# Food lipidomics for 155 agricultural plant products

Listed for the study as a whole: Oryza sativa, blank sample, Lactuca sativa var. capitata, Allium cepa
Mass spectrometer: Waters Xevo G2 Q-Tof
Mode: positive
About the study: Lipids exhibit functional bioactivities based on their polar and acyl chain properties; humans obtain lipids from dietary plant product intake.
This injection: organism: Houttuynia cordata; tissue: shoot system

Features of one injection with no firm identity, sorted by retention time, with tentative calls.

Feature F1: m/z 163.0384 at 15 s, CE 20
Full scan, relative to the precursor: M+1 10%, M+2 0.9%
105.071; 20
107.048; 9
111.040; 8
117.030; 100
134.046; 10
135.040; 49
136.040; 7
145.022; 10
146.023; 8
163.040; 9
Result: Composition C9H7O3+; not identified further. This scan alone may not settle the call.

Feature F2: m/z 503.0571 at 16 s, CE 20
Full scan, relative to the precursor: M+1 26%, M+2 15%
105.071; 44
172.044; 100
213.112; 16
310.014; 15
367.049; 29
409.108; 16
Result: Composition C21H20KO12+; not identified further. Another ion of the same compound would help confirm this.

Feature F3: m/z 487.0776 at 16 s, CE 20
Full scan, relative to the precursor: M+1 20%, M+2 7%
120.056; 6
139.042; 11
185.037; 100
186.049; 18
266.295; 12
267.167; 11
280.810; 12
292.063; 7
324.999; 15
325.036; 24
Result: C21H20NaO12+; most likely C21H20O12 as [M+Na]+. No structure assigned. Another ion of the same compound would help confirm this. (p = 0.77)

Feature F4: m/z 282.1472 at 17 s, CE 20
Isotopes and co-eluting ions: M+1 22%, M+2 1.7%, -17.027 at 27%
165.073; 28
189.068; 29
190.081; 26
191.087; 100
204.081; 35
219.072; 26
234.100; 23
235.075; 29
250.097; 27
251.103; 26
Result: C18H20NO2+; most likely C18H19NO2 as [M+H]+. No structure assigned. Some main peaks are unassigned, so the spectrum may be mixed.

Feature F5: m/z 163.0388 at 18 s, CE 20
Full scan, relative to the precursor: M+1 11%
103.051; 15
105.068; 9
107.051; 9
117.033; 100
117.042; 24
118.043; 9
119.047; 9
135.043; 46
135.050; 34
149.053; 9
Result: Best ion formula, uncertain: C9H7O3+. (p = 0.89).
Peaks:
- m/z 107.051 C7H7O+ loss of C2O2
- m/z 117.033 C8H5O+ loss of CH2O2
- m/z 119.047 C8H7O+ loss of CO2
- m/z 135.043 C8H7O2+ loss of CO

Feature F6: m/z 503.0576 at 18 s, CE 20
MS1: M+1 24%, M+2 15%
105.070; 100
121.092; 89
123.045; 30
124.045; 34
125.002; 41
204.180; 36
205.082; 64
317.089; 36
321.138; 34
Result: Best ion formula, uncertain: C21H20KO12+. Another ion of the same compound would help confirm this.

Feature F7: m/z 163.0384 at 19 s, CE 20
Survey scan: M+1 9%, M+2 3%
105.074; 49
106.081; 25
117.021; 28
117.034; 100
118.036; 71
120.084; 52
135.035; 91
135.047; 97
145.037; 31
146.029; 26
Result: Best ion formula, uncertain: C9H7O3+. Some main peaks are unassigned, so the spectrum may be mixed.

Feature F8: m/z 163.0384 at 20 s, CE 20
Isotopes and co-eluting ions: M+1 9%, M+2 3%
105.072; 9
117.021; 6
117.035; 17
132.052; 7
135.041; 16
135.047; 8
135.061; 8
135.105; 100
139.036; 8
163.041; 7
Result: Best ion formula, uncertain: C9H7O3+. This scan alone may not settle the call. Some main peaks are unassigned, so the spectrum may be mixed.
